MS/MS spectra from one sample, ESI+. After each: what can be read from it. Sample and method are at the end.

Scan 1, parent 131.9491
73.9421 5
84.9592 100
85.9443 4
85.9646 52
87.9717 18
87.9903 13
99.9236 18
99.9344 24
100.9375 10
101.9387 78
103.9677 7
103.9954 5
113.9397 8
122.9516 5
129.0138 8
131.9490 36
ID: Neutral losses: CH2O to 101.9387, CH4O to 99.9236. Formula: undetermined. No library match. Elutes at 38 s.

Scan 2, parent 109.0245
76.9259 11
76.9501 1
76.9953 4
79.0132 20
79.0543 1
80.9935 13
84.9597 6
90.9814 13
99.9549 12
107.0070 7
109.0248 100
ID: Neutral losses: C2H4 to 80.9935, CH2O to 79.0132. Formula: undetermined. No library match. Elutes at 50 s.

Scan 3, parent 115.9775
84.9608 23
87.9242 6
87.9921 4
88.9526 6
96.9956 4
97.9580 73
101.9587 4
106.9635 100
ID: Reads as inorganic or metal-containing ion. Elutes at 55 s.

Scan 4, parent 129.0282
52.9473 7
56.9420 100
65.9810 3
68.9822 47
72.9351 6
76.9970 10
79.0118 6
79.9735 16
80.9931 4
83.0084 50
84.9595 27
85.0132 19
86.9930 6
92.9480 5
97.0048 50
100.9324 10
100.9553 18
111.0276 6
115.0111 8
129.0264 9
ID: Reads as inorganic or metal-containing ion. This scan alone may not settle the call. Elutes at 59 s.

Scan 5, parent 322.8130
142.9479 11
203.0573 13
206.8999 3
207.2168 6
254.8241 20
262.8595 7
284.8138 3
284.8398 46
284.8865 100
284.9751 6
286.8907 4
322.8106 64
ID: Reads as inorganic or metal-containing ion. Elutes at 77 s.

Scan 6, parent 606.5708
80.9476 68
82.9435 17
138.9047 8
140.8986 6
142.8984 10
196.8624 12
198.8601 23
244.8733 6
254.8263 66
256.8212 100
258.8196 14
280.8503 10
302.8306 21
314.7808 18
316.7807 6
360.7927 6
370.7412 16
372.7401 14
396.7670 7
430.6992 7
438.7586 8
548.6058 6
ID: Reads as inorganic or metal-containing ion. Elutes at 77 s.

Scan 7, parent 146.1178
58.0649 5 C3H8N+
60.0810 30 C3H10N+
69.0311 5
87.0442 100 C4H7O2+
146.1178 66 C7H16NO2+ precursor
ID: Tentatively Deoxycarnitine, C[N+](C)(C)CCCC(=O)O (C7H16NO2, [M]+). Elutes at 82 s.
Possible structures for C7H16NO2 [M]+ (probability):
Deoxycarnitine, C[N+](C)(C)CCCC(=O)O 67%
Acetylcholine, CC(=O)OCC[N+](C)(C)C 16%
not listed 17%

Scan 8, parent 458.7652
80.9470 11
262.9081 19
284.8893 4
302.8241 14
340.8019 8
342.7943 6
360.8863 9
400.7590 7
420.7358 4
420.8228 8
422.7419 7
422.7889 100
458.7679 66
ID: Reads as inorganic or metal-containing ion. Elutes at 88 s.

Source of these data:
Species: Mus musculus
Instrument: 6545 Q-TOF LC/MS
Sample metadata: material: bronchoalveolar lavage fluid; health: ARDS (acute respiratory distress syndrome); latitude and longitude as deposited: 40.00 N, 83.02 W; extract: chloroform-methanol-water (1:3:1); treatment: LPS, no vesicle treatment
Project: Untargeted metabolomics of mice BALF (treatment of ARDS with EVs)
Keywords: BALF, Mouse, ARDS, Lung inflammation, Extracellular vesicles
